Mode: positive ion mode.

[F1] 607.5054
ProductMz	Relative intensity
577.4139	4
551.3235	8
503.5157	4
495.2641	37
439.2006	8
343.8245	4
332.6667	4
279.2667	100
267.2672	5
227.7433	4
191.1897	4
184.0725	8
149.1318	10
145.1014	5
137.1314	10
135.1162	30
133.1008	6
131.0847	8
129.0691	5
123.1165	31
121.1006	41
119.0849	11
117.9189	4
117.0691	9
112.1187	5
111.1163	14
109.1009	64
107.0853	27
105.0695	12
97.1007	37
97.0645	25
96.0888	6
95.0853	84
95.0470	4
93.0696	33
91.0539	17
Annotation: Ion formula probably C41H67O3+. It comes off at 3098 s.
Peak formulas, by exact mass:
- 279.2667 C19H35O+
- 267.2672 C18H35O+
- 149.1318 C11H17+
- 145.1014 C11H13+
- 137.1314 C10H17+
- 135.1162 C10H15+
- 133.1008 C10H13+
- 131.0847 C10H11+
- 129.0691 C10H9+
- 123.1165 C9H15+
- 121.1006 C9H13+
- 119.0849 C9H11+
- 117.0691 C9H9+
- 111.1163 C8H15+
- 109.1009 C8H13+
- 107.0853 C8H11+
- 105.0695 C8H9+
- 97.1007 C7H13+
- 97.0645 C6H9O+
- 95.0853 C7H11+
- 93.0696 C7H9+
- 91.0539 C7H7+

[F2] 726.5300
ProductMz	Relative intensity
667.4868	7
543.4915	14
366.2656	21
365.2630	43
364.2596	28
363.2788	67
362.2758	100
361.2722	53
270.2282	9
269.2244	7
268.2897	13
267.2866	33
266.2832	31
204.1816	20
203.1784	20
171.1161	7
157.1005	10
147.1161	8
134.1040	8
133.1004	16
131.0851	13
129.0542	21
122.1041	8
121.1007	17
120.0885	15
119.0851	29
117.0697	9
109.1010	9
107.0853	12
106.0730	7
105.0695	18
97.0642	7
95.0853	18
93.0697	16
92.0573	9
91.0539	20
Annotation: Ion formula C41H75NO7P+; adduct and structure open. Likely class: Glycerophospholipids. What was isolated is the M+2 isotope of that ion. It comes off at 3134 s.

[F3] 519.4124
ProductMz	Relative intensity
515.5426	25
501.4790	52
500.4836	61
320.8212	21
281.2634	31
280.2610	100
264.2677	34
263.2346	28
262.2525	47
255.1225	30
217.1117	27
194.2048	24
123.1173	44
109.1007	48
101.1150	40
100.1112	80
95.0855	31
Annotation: Ion formula probably C31H55N2O4+. It comes off at 2880 s.
Peak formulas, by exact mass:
- 280.2610 C18H34NO+
- 264.2677 C18H34N+
- 262.2525 C18H32N+
- 123.1173 C9H15+
- 109.1007 C8H13+
- 100.1112 C6H14N+
- 95.0855 C7H11+

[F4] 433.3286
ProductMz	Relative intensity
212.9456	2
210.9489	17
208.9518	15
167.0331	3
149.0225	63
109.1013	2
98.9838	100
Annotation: Ion formula probably C27H45O4+. Some main peaks are unassigned, so the spectrum may be mixed. It comes off at 3063 s.

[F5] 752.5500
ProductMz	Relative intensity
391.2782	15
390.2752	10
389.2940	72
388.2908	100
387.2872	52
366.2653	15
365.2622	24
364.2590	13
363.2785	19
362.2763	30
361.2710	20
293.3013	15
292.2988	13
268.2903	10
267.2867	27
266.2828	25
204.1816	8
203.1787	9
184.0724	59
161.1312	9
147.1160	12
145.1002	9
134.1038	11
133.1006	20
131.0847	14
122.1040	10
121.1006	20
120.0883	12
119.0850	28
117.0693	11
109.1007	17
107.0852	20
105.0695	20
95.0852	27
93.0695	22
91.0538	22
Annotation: Low-mass fragments fit 161.1312 C12H17+, 147.1160 C11H15+, 145.1002 C11H13+, 133.1006 C10H13+, 131.0847 C10H11+, 121.1006 C9H13+, 119.0850 C9H11+, 117.0693 C9H9+, 109.1007 C8H13+, 107.0852 C8H11+, 105.0695 C8H9+, 95.0852 C7H11+, 93.0695 C7H9+, 91.0538 C7H7+. It comes off at 3160 s.

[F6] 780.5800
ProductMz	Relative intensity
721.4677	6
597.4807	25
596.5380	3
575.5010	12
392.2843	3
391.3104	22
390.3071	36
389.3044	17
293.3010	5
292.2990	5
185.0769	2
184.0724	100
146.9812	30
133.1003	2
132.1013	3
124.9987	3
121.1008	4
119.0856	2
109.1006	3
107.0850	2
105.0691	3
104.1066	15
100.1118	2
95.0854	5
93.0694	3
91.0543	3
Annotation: Low-mass fragments fit 104.1066 C5H14NO+, 95.0854 C7H11+. It comes off at 3341 s.

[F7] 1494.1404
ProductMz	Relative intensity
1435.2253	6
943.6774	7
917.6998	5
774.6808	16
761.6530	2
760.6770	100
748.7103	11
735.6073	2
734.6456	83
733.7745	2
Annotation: Ion formula probably C80H164N2NaO16P2+. Another ion of the same compound would help confirm this. Some main peaks are unassigned, so the spectrum may be mixed. It comes off at 3271 s.

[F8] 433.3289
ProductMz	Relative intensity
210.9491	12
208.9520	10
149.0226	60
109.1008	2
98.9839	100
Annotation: Ion formula probably C27H45O4+. Some main peaks are unassigned, so the spectrum may be mixed. It comes off at 3145 s.

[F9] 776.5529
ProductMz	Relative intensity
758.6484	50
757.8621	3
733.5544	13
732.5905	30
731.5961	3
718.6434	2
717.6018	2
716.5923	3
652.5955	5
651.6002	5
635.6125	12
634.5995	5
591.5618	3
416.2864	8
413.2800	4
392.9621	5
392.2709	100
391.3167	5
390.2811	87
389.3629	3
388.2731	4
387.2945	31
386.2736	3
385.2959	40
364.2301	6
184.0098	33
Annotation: Ion formula probably C45H79NO7P+. It comes off at 3300 s.

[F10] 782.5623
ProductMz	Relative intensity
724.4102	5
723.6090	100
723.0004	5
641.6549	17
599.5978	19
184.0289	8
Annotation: Ion formula C42H82NNaO8P+; adduct and structure open. This scan alone may not settle the call. Some main peaks are unassigned, so the spectrum may be mixed. It comes off at 3326 s.

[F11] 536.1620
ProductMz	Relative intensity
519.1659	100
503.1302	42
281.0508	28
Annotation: Likely siloxane background ion. This scan alone may not settle the call. It comes off at 3115 s.

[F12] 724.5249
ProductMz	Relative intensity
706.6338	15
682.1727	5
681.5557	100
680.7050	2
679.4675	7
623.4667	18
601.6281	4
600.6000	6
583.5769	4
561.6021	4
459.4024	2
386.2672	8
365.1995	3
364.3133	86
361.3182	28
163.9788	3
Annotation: Ion formula C39H76NNaO7P+; adduct and structure open. This scan alone may not settle the call. It comes off at 3340 s.

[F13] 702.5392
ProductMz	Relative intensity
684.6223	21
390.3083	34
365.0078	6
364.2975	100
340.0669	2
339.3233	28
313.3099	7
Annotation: Ion formula C39H77NO7P+; adduct and structure open. Likely class: Glycerophospholipids. This scan alone may not settle the call. It comes off at 3335 s.
Peak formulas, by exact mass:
- 339.3233 C22H43O2+
- 313.3099 C20H41O2+

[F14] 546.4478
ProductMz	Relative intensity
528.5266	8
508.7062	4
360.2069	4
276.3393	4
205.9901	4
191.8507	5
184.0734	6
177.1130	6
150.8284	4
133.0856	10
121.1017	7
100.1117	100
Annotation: Likely formula C34H59NO4 ([M+H]+, ion C34H60NO4+). This scan alone may not settle the call. It comes off at 2922 s.
Peak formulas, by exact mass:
- 121.1017 C9H13+
- 100.1117 C6H14N+

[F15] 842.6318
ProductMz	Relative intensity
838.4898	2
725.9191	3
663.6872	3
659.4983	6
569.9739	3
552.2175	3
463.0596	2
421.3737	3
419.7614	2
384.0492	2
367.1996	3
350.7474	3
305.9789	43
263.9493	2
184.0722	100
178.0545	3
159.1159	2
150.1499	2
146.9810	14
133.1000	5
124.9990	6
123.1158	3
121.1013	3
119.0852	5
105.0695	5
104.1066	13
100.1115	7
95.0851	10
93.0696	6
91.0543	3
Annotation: Low-mass fragments fit 133.1000 C10H13+, 119.0852 C9H11+, 105.0695 C8H9+, 104.1066 C5H14NO+, 100.1115 C6H14N+, 95.0851 C7H11+, 93.0696 C7H9+. It comes off at 3103 s.

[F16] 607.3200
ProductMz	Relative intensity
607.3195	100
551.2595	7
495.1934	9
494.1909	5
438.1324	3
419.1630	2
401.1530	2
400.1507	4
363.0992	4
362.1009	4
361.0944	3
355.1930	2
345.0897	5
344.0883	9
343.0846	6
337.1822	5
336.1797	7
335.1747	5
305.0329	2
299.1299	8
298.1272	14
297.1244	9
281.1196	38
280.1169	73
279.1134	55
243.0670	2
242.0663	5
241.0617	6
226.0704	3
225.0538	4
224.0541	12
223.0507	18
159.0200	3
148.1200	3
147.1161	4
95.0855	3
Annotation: Ion formula probably C33H51O6P2+. What was isolated is the M+2 isotope of that ion. It comes off at 3232 s.

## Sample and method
Species: Mus musculus
Instrument: LTQ Orbitrap Velos
Study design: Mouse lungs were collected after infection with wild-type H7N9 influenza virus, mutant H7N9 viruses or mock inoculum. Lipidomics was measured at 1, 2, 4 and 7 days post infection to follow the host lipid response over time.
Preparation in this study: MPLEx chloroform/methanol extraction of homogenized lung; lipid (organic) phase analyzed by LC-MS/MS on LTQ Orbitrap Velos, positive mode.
Sample metadata: time: 1 days; material: lung; method: lipidomics LC-MS/MS positive mode, LTQ Orbitrap Velos
Title: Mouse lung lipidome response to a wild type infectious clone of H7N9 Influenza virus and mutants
Tags: omics, lipidomics, H7N9
